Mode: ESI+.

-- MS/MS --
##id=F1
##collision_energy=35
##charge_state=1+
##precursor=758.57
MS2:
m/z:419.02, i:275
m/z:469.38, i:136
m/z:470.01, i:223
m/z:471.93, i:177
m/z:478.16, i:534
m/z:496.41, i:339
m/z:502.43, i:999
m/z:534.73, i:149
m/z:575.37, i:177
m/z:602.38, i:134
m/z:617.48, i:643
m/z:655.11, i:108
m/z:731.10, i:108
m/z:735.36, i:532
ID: Tentative composition C42H81NO8P+. This scan alone may not settle the call. Retention time: 2728 s.

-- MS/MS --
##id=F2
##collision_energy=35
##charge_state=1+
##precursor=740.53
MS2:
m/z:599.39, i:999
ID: Tentative composition C41H75NO8P+. This scan alone may not settle the call. Retention time: 2945 s.

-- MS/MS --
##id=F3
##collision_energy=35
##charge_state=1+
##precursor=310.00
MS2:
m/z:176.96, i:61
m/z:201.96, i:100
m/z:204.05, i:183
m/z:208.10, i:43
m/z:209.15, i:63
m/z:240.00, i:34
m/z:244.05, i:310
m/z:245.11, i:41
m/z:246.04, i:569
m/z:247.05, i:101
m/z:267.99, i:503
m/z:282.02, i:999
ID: Reads as inorganic or metal-containing ion. This scan alone may not settle the call. Retention time: 3312 s.

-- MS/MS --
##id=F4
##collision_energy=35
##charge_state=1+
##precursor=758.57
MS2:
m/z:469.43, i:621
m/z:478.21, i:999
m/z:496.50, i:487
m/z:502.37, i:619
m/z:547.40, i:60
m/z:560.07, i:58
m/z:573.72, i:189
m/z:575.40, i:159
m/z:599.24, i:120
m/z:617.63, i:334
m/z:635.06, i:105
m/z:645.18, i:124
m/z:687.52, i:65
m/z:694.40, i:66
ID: Tentative composition C42H81NO8P+. This scan alone may not settle the call. Retention time: 2725 s.

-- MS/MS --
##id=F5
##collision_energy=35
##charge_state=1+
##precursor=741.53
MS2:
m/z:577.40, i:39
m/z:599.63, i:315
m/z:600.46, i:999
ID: Tentative composition C41H75NO8P+. The selected precursor is its M+1 isotope peak. Retention time: 2922 s.

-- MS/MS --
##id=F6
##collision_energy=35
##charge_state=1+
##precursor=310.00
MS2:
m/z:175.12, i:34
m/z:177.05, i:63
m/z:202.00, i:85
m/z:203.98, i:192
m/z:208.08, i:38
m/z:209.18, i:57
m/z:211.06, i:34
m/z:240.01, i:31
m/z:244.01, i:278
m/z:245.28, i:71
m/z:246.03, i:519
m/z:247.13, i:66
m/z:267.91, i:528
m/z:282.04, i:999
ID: Reads as inorganic or metal-containing ion. This scan alone may not settle the call. Retention time: 3309 s.

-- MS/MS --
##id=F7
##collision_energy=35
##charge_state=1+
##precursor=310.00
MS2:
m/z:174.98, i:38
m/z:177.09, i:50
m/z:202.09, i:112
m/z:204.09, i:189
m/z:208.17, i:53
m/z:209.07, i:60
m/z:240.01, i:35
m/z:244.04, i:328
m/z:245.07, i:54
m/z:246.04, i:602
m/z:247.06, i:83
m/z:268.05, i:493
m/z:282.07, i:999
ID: Reads as inorganic or metal-containing ion. This scan alone may not settle the call. Retention time: 3307 s.

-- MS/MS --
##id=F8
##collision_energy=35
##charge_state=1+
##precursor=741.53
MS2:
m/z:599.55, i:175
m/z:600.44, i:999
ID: Tentative composition C41H75NO8P+. The selected precursor is its M+1 isotope peak. Retention time: 2928 s.

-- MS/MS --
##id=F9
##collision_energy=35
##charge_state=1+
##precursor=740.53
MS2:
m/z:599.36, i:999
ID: Tentative composition C41H75NO8P+. This scan alone may not settle the call. Retention time: 2944 s.

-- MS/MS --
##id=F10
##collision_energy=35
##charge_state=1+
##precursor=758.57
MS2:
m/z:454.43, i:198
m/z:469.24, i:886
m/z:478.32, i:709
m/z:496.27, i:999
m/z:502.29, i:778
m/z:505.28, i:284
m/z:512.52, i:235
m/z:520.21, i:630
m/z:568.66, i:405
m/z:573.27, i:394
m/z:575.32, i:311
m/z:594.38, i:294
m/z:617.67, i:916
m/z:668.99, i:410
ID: Tentative composition C42H81NO8P+. Retention time: 2747 s.

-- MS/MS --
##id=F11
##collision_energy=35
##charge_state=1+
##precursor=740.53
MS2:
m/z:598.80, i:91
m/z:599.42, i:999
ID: Tentative composition C41H75NO8P+. This scan alone may not settle the call. Retention time: 2952 s.

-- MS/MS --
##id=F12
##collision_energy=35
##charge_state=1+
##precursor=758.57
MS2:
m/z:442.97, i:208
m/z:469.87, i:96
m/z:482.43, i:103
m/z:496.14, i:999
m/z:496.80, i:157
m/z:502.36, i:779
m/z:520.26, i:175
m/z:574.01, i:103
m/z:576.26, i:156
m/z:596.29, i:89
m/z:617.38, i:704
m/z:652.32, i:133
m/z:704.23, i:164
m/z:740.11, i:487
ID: Tentative composition C42H81NO8P+. This scan alone may not settle the call. Retention time: 2723 s.

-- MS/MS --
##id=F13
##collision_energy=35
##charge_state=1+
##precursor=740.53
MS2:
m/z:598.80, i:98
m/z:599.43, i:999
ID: Tentative composition C41H75NO8P+. This scan alone may not settle the call. Retention time: 2930 s.

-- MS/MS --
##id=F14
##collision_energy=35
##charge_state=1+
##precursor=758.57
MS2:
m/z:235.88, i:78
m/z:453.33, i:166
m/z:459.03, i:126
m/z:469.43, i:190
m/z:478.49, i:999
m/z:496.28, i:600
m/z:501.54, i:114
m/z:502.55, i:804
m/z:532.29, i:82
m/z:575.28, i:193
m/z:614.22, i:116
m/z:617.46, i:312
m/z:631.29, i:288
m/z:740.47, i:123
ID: Tentative composition C42H81NO8P+. Retention time: 2732 s.

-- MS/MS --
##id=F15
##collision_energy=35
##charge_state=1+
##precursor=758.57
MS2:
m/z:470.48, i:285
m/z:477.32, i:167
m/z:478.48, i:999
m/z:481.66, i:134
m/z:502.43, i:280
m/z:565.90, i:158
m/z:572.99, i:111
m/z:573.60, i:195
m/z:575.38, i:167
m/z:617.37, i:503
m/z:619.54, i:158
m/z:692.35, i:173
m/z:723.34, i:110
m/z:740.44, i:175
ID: Tentative composition C42H81NO8P+. Retention time: 2734 s.

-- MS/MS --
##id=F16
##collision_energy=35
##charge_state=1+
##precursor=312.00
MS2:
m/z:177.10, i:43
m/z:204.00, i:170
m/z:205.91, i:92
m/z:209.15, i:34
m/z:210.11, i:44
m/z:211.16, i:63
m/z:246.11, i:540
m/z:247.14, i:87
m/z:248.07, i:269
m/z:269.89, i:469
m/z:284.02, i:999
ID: Reads as inorganic or metal-containing ion. This scan alone may not settle the call. Retention time: 3309 s.

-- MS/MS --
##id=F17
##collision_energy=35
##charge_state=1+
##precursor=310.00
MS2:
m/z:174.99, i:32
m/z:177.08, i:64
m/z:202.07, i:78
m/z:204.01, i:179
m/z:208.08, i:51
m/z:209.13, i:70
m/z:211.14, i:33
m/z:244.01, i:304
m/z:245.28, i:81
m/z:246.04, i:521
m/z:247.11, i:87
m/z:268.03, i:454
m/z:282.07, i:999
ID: Reads as inorganic or metal-containing ion. This scan alone may not settle the call. Retention time: 3306 s.

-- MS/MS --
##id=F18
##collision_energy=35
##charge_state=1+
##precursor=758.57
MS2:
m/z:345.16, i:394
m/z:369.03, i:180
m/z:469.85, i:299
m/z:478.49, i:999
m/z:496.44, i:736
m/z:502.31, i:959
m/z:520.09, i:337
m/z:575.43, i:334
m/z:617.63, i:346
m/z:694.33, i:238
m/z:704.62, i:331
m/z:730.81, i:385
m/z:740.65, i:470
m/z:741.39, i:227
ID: Tentative composition C42H81NO8P+. This scan alone may not settle the call. Retention time: 2730 s.

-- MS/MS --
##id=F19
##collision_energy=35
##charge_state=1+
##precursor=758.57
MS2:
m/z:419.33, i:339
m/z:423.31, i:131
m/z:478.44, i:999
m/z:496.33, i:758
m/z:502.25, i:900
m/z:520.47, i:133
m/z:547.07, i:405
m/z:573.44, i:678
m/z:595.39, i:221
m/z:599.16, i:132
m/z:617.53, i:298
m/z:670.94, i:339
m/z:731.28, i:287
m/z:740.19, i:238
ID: Tentative composition C42H81NO8P+. This scan alone may not settle the call. Retention time: 2726 s.

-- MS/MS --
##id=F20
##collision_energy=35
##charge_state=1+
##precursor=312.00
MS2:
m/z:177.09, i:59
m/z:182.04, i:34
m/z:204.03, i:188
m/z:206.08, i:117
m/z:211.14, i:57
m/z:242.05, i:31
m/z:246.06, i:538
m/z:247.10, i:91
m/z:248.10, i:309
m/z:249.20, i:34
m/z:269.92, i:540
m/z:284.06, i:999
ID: Reads as inorganic or metal-containing ion. This scan alone may not settle the call. Retention time: 3311 s.

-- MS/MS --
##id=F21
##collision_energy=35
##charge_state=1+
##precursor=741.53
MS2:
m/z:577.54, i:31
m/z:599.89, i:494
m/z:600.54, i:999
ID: Tentative composition C41H75NO8P+. The selected precursor is its M+1 isotope peak. Retention time: 2920 s.

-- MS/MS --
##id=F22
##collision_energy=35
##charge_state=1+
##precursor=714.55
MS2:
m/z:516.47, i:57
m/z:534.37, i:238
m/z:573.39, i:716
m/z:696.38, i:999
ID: Tentative composition C40H76NO9+. Retention time: 3285 s.

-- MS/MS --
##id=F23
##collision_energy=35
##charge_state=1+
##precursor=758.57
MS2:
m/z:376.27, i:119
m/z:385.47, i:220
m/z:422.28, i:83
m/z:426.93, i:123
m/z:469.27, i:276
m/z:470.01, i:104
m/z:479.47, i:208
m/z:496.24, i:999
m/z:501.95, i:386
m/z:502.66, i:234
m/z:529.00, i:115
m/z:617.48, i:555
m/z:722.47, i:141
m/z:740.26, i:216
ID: Tentative composition C42H81NO8P+. This scan alone may not settle the call. Retention time: 2735 s.

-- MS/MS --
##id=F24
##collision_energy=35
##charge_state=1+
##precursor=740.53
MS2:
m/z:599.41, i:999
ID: Tentative composition C41H75NO8P+. This scan alone may not settle the call. Retention time: 2927 s.

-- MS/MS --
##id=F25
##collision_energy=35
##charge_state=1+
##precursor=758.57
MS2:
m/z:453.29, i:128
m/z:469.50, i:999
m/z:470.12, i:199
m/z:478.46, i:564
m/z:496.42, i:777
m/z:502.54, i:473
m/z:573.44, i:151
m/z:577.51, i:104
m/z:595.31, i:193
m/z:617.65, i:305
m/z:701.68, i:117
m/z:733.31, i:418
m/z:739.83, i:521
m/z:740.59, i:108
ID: Tentative composition C42H81NO8P+. This scan alone may not settle the call. Retention time: 2737 s.

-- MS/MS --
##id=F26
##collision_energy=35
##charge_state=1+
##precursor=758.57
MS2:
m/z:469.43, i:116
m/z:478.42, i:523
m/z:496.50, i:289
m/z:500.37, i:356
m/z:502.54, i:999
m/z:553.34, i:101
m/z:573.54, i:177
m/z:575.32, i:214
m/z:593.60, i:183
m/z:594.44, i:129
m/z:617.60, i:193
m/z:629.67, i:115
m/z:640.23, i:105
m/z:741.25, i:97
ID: Tentative composition C42H81NO8P+. This scan alone may not settle the call. Retention time: 2722 s.

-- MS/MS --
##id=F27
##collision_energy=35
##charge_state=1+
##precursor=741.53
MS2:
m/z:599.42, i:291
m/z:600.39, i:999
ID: Tentative composition C41H75NO8P+. The selected precursor is its M+1 isotope peak. Retention time: 2921 s.

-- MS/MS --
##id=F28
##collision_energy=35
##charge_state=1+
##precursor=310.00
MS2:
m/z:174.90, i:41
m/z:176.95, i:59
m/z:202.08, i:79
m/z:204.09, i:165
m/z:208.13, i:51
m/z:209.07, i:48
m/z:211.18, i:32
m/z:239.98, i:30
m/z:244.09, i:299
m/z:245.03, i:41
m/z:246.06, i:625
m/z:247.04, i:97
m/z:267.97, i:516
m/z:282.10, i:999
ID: Reads as inorganic or metal-containing ion. This scan alone may not settle the call. Retention time: 3310 s.

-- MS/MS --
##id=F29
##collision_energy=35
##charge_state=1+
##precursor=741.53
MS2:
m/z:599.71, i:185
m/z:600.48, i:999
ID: Tentative composition C41H75NO8P+. The selected precursor is its M+1 isotope peak. Retention time: 2926 s.

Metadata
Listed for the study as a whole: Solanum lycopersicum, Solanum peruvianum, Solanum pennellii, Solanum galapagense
Instrument: LTQ-FT (Thermo Fisher Scientific)
Sample: cultivar: LA1408; tissue: fruit; organism: Solanum galapagense
Data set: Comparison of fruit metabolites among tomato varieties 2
